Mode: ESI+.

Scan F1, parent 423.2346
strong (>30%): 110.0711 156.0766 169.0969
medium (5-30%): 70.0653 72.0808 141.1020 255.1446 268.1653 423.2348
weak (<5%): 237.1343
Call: Ion C19H31N6O5+, likely [M+H]+ of C19H30N6O5; structure open. Class: Polypeptides. (p = 0.87). Elutes at 2.3 min.
Fragment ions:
- m/z 423.2348 C19H31N6O5+ (precursor)
- m/z 268.1653 C13H22N3O3+
- m/z 255.1446 C11H19N4O3+
- m/z 169.0969 C8H13N2O2+
- m/z 156.0766 C6H10N3O2+
- m/z 141.1020 C7H13N2O+
- m/z 110.0711 C5H8N3+
- m/z 72.0808 C4H10N+
- m/z 70.0653 C4H8N+
Ranked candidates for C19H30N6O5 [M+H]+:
- CC(NC(=O)C1CCCN1)C(=O)NC(C(=O)NC(Cc1cnc[nH]1)C(=O)O)C(C)C (in silico) 13%
- CC(N)C(=O)N1CCCC1C(=O)NC(C(=O)NC(Cc1cnc[nH]1)C(=O)O)C(C)C (in silico) 8%
- none of these 79%

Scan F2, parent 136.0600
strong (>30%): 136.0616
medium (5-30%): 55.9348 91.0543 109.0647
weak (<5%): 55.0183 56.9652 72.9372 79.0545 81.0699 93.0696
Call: Unknown. Elutes at 2.4 min.

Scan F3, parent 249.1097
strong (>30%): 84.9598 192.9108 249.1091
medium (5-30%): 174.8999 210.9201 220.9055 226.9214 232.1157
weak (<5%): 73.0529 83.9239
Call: Likely inorganic or metal-containing ion. (p = 0.80). Elutes at 2.4 min.

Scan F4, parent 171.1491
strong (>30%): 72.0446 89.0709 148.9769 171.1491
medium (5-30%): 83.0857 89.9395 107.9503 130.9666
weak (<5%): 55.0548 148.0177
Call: Ion C9H19N2O+, likely [M+H]+ of C9H18N2O; structure open. (p = 0.88). Elutes at 2.4 min.
Fragment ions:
- m/z 171.1491 C9H19N2O+ (precursor)
- m/z 89.0709 C3H9N2O+ (loss of C6H10)
- m/z 83.0857 C6H11+ (loss of C3H8N2O)
- m/z 72.0446 C3H6NO+ (loss of C6H13N)
- m/z 55.0548 C4H7+
Ranked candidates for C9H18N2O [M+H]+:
- 3-Cyclohexyl-1,1-dimethylurea, CN(C)C(=O)NC1CCCCC1 49%
- none of these 51%

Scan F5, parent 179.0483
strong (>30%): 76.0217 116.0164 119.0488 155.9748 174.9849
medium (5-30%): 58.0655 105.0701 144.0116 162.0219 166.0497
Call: Tentatively Cys-gly, NC(CS)C(=O)NCC(=O)O or a related isomer (C5H10N2O3S, [M+H]+). Class: Carboxylic acids and derivatives. (p = 0.52). Elutes at 2.5 min.
Fragment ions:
- m/z 162.0219 C5H8NO3S+ (loss of NH3)
- m/z 144.0116 C5H6NO2S+ (loss of H2O + NH3)
- m/z 116.0164 C4H6NOS+ (loss of CH5NO2)
- m/z 76.0217 C2H6NS+
- m/z 58.0655 C3H8N+
Ranked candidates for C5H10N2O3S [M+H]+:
- Cys-gly, NC(CS)C(=O)NCC(=O)O 52%
- none of these 48%

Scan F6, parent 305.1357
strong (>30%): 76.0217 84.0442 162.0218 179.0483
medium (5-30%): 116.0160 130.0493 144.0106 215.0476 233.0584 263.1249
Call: Tentative composition C15H22NaO5+. This scan alone may not settle the call. Some main peaks are unassigned, so the spectrum may be mixed. Elutes at 2.6 min.

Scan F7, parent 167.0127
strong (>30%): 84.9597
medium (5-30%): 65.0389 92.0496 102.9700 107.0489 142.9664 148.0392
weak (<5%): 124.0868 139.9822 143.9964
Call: Reads as calcium adduct ion (CaC5H7N2O2+). This scan alone may not settle the call. (p = 0.84). Elutes at 2.6 min.

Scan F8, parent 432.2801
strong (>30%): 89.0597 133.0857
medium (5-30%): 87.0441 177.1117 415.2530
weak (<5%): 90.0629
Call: [M+NH4]+ of C18H38O10, probably Nonaethylene glycol, OCCOCCOCCOCCOCCOCCOCCOCCOCCO. Class: Organooxygen compounds. (p = 0.88). Elutes at 2.6 min.
Fragment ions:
- m/z 415.2530 C18H39O10+ (loss of NH3)
- m/z 177.1117 C8H17O4+ (piece *CCOCCOCCOCCO)
- m/z 133.0857 C6H13O3+ (piece *CCOCCOCCO)
- m/z 89.0597 C4H9O2+ (piece *CCOCCO)
- m/z 87.0441 C4H7O2+
Ranked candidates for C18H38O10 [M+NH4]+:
- Nonaethylene glycol, OCCOCCOCCOCCOCCOCCOCCOCCOCCO 88%
- none of these 12%

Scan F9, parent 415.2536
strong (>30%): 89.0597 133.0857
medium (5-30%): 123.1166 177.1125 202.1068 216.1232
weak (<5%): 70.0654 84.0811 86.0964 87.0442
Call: [M+H]+ of C18H38O10, probably Nonaethylene glycol, OCCOCCOCCOCCOCCOCCOCCOCCOCCO. (p = 0.73). Elutes at 2.6 min.
Fragment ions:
- m/z 177.1125 C8H17O4+ (piece *CCOCCOCCOCCO)
- m/z 133.0857 C6H13O3+ (piece *CCOCCOCCO)
- m/z 123.1166 C9H15+
- m/z 89.0597 C4H9O2+ (piece *CCOCCO)
- m/z 87.0442 C4H7O2+
Ranked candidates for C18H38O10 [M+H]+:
- Nonaethylene glycol, OCCOCCOCCOCCOCCOCCOCCOCCOCCO 73%
- none of these 27%

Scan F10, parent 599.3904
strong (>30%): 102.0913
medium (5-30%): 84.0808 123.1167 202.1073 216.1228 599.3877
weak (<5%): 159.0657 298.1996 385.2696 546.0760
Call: Tentative formulas, best first: C31H55N2O9+ 0.10. Fragments with one fitting formula: 123.1167 C9H15+, 102.0913 C5H12NO+, 84.0808 C5H10N+. Elutes at 2.6 min.

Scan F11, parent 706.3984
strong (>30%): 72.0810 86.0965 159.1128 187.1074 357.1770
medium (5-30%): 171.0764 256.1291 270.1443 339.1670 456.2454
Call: Tentative composition C30H56N7O12+. This scan alone may not settle the call. (p = 0.73). Elutes at 2.6 min.
Fragment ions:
- m/z 357.1770 C15H25N4O6+
- m/z 270.1443 C12H20N3O4+
- m/z 187.1074 C8H15N2O3+
- m/z 171.0764 C7H11N2O3+
- m/z 159.1128 C7H15N2O2+
- m/z 86.0965 C5H12N+
- m/z 72.0810 C4H10N+
Ranked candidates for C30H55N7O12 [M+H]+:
- CC(C)CC(NC(=O)C(NC(=O)C(CO)NC(=O)C(NC(=O)C(NC(=O)C(N)CO)C(C)C)C(C)O)C(C)C)C(=O)NC(C(=O)O)C(C)O (in silico) 11%
- none of these 89%

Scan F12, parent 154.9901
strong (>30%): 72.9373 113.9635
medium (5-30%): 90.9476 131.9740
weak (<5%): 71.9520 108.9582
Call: Likely inorganic or metal-containing ion. (p = 0.80). Elutes at 2.7 min.

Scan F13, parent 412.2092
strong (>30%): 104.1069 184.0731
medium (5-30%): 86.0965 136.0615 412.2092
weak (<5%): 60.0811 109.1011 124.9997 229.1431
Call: A weak lead: LPC 9:1;O, C17H34NO8P, [M+H]+. (p = 0.75). Elutes at 2.7 min.
Fragment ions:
- m/z 412.2092 C17H35NO8P+ (precursor)
- m/z 184.0731 C5H15NO4P+
- m/z 124.9997 C2H6O4P+
- m/z 104.1069 C5H14NO+
- m/z 86.0965 C5H12N+

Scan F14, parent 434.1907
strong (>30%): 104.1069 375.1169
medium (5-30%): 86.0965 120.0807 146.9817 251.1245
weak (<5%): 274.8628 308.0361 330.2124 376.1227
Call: A weak lead: LPC 9:1;O, C17H34NO8P, [M+Na]+. (p = 0.50). Elutes at 2.7 min.
Fragment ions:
- m/z 375.1169 C14H25NaO8P+ (loss of C3H9N)
- m/z 251.1245 C12H20NaO4+
- m/z 146.9817 C2H5NaO4P+
- m/z 120.0807 C8H10N+
- m/z 104.1069 C5H14NO+
- m/z 86.0965 C5H12N+

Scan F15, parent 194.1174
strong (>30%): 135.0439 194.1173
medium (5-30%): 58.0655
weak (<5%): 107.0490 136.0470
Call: Tentatively (4-carboxyphenyl)methyl-trimethylazanium, C[N+](C)(C)Cc1ccc(C(=O)O)cc1 (C11H16NO2, [M]+). (p = 0.58). Elutes at 2.7 min.
Fragment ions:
- m/z 194.1173 C11H16NO2+ (precursor)
- m/z 135.0439 C8H7O2+ (loss of C3H9N)
- m/z 107.0490 C7H7O+ (loss of C4H9NO)
- m/z 58.0655 C3H8N+
Ranked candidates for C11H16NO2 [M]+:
- (4-carboxyphenyl)methyl-trimethylazanium, C[N+](C)(C)Cc1ccc(C(=O)O)cc1 58%
- (3-carboxyphenyl)methyl-trimethylazanium, C[N+](C)(C)Cc1cccc(C(=O)O)c1 6%
- none of these 36%

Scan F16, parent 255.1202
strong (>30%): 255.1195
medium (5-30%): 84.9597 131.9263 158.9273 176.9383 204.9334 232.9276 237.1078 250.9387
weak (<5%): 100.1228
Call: Likely inorganic or metal-containing ion. (p = 0.80). Elutes at 2.7 min.

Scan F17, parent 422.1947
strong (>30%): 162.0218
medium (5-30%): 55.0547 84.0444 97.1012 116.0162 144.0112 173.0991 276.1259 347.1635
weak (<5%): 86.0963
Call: Ion C17H32N3O7S+, likely [M+H]+ of C17H31N3O7S; structure open. Class: Carboxylic acids and derivatives. This scan alone may not settle the call. (p = 0.82). Elutes at 2.7 min.
Fragment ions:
- m/z 347.1635 C15H27N2O5S+ (loss of C2H5NO2)
- m/z 276.1259 C12H22NO4S+
- m/z 173.0991 C9H17OS+
- m/z 162.0218 C5H8NO3S+
- m/z 144.0112 C5H6NO2S+
- m/z 116.0162 C4H6NOS+
- m/z 97.1012 C7H13+
- m/z 84.0444 C4H6NO+
- m/z 55.0547 C4H7+
Ranked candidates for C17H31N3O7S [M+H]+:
- CCCCC(CCO)SCC(NC(=O)CCC(N)C(=O)O)C(=O)NCC(=O)O (in silico) 9%
- CCCC(C)(CCO)SCC(NC(=O)CCC(N)C(=O)O)C(=O)NCC(=O)O 7%
- CCCCCC(CO)SCC(NC(=O)CCC(N)C(=O)O)C(=O)NCC(=O)O (in silico) 5%
- CCCCCC(O)CSCC(NC(=O)CCC(N)C(=O)O)C(=O)NCC(=O)O (in silico) 5%
- none of these 74%

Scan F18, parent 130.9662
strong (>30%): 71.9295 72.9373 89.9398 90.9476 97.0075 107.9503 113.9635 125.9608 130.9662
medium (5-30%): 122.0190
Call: Reads as iron adduct ion (FeC2H5NO2+). (p = 0.97). Elutes at 2.8 min.

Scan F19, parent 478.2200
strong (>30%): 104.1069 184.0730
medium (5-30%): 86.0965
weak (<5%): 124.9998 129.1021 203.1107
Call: Fragments with one fitting formula: 104.1069 C5H14NO+, 86.0965 C5H12N+. Elutes at 2.8 min.

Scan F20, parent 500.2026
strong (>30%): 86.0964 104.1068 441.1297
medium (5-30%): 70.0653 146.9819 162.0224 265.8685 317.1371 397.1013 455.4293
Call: Neutral losses: C3H9N to 441.1297. Fragments with one fitting formula: 104.1068 C5H14NO+, 86.0964 C5H12N+, 70.0653 C4H8N+. Elutes at 2.8 min.

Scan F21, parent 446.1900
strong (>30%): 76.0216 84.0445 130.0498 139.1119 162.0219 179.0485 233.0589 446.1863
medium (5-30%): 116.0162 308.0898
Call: Ion C18H34NNaO8P+, likely [M+Na]+ of C18H34NO8P; structure open. Class: Glycerophospholipids. This ion alone may not settle the call. (p = 0.76). Elutes at 2.8 min.
Fragment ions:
- m/z 446.1863 C18H34NNaO8P+ (precursor)
- m/z 308.0898 C11H19NO7P+
- m/z 179.0485 C13H7O+
- m/z 139.1119 C9H15O+
- m/z 130.0498 C5H8NO3+
- m/z 84.0445 C4H6NO+

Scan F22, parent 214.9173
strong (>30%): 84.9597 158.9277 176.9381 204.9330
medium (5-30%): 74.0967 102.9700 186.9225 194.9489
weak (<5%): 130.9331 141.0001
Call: Likely inorganic or metal-containing ion. (p = 0.80). Elutes at 2.8 min.

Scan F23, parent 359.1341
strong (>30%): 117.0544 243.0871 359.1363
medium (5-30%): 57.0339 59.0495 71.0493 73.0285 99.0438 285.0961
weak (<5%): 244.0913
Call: Tentatively CC(=O)C(O)C(O)Cn1c2nc(=O)[nH]c(=O)c-2nc2cc(C)c(C)cc21 or a related isomer (C17H18N4O5, [M+H]+). (p = 0.50). Elutes at 2.9 min.
Fragment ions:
- m/z 359.1363 C17H19N4O5+ (precursor)
- m/z 243.0871 C12H11N4O2+
- m/z 117.0544 C5H9O3+
- m/z 99.0438 C5H7O2+
- m/z 73.0285 C3H5O2+
- m/z 71.0493 C4H7O+
- m/z 59.0495 C3H7O+
- m/z 57.0339 C3H5O+
Ranked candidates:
- CC(=O)C(O)C(O)Cn1c2nc(=O)[nH]c(=O)c-2nc2cc(C)c(C)cc21 as [M+H]+ 17%
- Cc1cc2nc3c(=O)[nH]c(=O)nc-3n(CC3OCC(O)C3O)c2cc1C as [M+H]+ 15%
- Riboflavin, Cc1cc2nc3c(=O)[nH]c(=O)nc-3n(CC(O)C(O)C(O)CO)c2cc1C as [M+H-H2O]+ 5%
- Cc1cc2nc3c(=O)[nH]c(=O)nc-3n(CC(O)C3COCO3)c2cc1C as [M+H]+ 4%
- none of these 59%

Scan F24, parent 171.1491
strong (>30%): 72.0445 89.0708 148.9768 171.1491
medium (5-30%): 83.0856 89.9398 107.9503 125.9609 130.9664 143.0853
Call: Tentatively 3-Cyclohexyl-1,1-dimethylurea, CN(C)C(=O)NC1CCCCC1 (C9H18N2O, [M+H]+). (p = 0.59). Elutes at 2.9 min.
Fragment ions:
- m/z 171.1491 C9H19N2O+ (precursor)
- m/z 89.0708 C3H9N2O+ (loss of C6H10)
- m/z 83.0856 C6H11+ (loss of C3H8N2O)
- m/z 72.0445 C3H6NO+ (loss of C6H13N)
Ranked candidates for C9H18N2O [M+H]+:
- 3-Cyclohexyl-1,1-dimethylurea, CN(C)C(=O)NC1CCCCC1 59%
- none of these 41%

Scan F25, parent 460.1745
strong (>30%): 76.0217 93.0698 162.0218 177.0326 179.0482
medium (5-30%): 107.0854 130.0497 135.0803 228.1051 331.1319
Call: Tentative composition C19H30N3O8S+. (p = 0.59). Elutes at 3.0 min.
Fragment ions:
- m/z 331.1319 C14H23N2O5S+
- m/z 228.1051 C11H18NO2S+
- m/z 162.0218 C5H8NO3S+
- m/z 135.0803 C9H11O+
- m/z 130.0497 C5H8NO3+
- m/z 107.0854 C8H11+
- m/z 93.0698 C7H9+
- m/z 76.0217 C2H6NS+
Ranked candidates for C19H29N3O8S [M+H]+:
- CCC=CC=CC(CC(=O)O)SCC(NC(=O)CCC(N)C(=O)O)C(=O)NCC(=O)O (in silico) 18%
- none of these 82%

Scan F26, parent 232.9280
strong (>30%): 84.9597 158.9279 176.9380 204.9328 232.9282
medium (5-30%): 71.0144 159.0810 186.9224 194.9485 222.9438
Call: Likely inorganic or metal-containing ion. (p = 0.80). Elutes at 3.0 min.

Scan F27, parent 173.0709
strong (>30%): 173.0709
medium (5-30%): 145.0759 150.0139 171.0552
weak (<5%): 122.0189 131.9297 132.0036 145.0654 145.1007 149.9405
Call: The ion is C10H9N2O+. Elutes at 3.0 min.

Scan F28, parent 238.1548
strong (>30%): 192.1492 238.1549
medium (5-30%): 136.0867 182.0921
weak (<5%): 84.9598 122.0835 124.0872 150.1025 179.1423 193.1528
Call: Ion C12H20N3O2+, likely [M+H]+ of C12H19N3O2; structure open. (p = 0.84). Elutes at 3.0 min.
Fragment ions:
- m/z 238.1549 C12H20N3O2+ (precursor)
- m/z 192.1492 C11H18N3+ (loss of CH2O2)
- m/z 182.0921 C8H12N3O2+ (loss of C4H8)
- m/z 150.1025 C8H12N3+ (loss of C4H8O2)
- m/z 136.0867 C7H10N3+
- m/z 124.0872 C6H10N3+
Ranked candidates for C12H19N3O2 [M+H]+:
- Cc1cc(C)nc(N(CC(=O)O)CC(C)C)n1 17%
- Cc1ncc(N(CC(=O)O)CC(C)C)nc1C 3%
- none of these 80%

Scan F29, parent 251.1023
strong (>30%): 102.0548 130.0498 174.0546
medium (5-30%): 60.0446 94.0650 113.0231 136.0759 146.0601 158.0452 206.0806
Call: Tentatively methyl 4-(2-aminophenyl)-2-formamido-4-oxobutanoate, COC(=O)C(CC(=O)c1ccccc1N)NC=O or a related isomer (C12H14N2O4, [M+H]+). Class: Carboxylic acids and derivatives. (p = 0.51). Elutes at 3.1 min.
Fragment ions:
- m/z 206.0806 C11H12NO3+ (loss of CH3NO)
- m/z 174.0546 C10H8NO2+ (loss of C2H7NO2)
- m/z 158.0452 C6H8NO4+ (loss of C6H7N)
- m/z 146.0601 C9H8NO+
- m/z 136.0759 C8H10NO+
- m/z 130.0498 C5H8NO3+
- m/z 113.0231 C5H5O3+
- m/z 102.0548 C4H8NO2+
- m/z 94.0650 C6H8N+
- m/z 60.0446 C2H6NO+
Ranked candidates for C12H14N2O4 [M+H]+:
- methyl 4-(2-aminophenyl)-2-formamido-4-oxobutanoate, COC(=O)C(CC(=O)c1ccccc1N)NC=O 34%
- none of these 66%

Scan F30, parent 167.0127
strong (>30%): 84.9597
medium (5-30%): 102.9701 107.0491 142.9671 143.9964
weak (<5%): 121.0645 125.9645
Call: Reads as calcium adduct ion (CaC5H7N2O2+). (p = 0.86). Elutes at 3.1 min.

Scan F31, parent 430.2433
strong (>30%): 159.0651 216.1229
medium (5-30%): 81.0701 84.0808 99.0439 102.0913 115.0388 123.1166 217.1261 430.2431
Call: [M+H]+ of C21H35NO8, probably COC(=O)CCC(=O)OCCN1C(C)(C)CC(OC(=O)CCC(=O)OC)CC1(C)C. Class: Carboxylic acids and derivatives. (p = 0.78). Elutes at 3.1 min.
Fragment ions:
- m/z 430.2431 C21H36NO8+ (precursor)
- m/z 216.1229 C10H18NO4+
- m/z 159.0651 C7H11O4+ (piece *CCOC(=O)CCC(=O)OC)
- m/z 123.1166 C9H15+
- m/z 115.0388 C5H7O3+ (piece *C(=O)CCC(=O)OC)
- m/z 102.0913 C5H12NO+
- m/z 99.0439 C5H7O2+
- m/z 84.0808 C5H10N+ tetrahydropyridinium (piperidine type)
- m/z 81.0701 C6H9+
Ranked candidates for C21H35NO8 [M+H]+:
- COC(=O)CCC(=O)OCCN1C(C)(C)CC(OC(=O)CCC(=O)OC)CC1(C)C 78%
- none of these 22%

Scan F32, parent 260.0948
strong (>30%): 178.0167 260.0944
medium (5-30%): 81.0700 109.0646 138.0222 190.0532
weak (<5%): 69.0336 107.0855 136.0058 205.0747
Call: Tentative formulas, best first: C11H18NO4S+ 0.63; C14H15ClN3+ 0.17. If right, neutral C11H17NO4S, [M+H]+. Assuming C11H18NO4S+: main product ions: 190.0532 C7H12NO3S+, 178.0167 C5H8NO4S+, 138.0222 C3H8NO3S+, 136.0058 C3H6NO3S+, 109.0646 C7H9O+, 81.0700 C6H9+. Elutes at 3.1 min.

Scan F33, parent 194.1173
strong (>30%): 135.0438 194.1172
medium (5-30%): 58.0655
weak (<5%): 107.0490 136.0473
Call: Tentatively (4-carboxyphenyl)methyl-trimethylazanium, C[N+](C)(C)Cc1ccc(C(=O)O)cc1 (C11H16NO2, [M]+). (p = 0.58). Elutes at 3.2 min.
Fragment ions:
- m/z 194.1172 C11H16NO2+ (precursor)
- m/z 135.0438 C8H7O2+ (loss of C3H9N)
- m/z 107.0490 C7H7O+ (loss of C4H9NO)
- m/z 58.0655 C3H8N+
Ranked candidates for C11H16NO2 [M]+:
- (4-carboxyphenyl)methyl-trimethylazanium, C[N+](C)(C)Cc1ccc(C(=O)O)cc1 58%
- (3-carboxyphenyl)methyl-trimethylazanium, C[N+](C)(C)Cc1cccc(C(=O)O)c1 6%
- none of these 36%

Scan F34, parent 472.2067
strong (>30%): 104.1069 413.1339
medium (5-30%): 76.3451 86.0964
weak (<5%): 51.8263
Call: A weak lead: PC 12:2, C20H36NO8P, [M+Na]+. This ion alone may not settle the call. (p = 0.53). Elutes at 3.2 min.
Fragment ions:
- m/z 413.1339 C17H27NaO8P+ (loss of C3H9N)
- m/z 104.1069 C5H14NO+
- m/z 86.0964 C5H12N+

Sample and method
Source: Mus musculus
Mass spectrometer: Q Exactive
Preparation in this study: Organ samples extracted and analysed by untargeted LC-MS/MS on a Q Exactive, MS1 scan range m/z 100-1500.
Run details: material: heart; sex: female
Project: ABX 3D Mouse Plates 22-28
MassIVE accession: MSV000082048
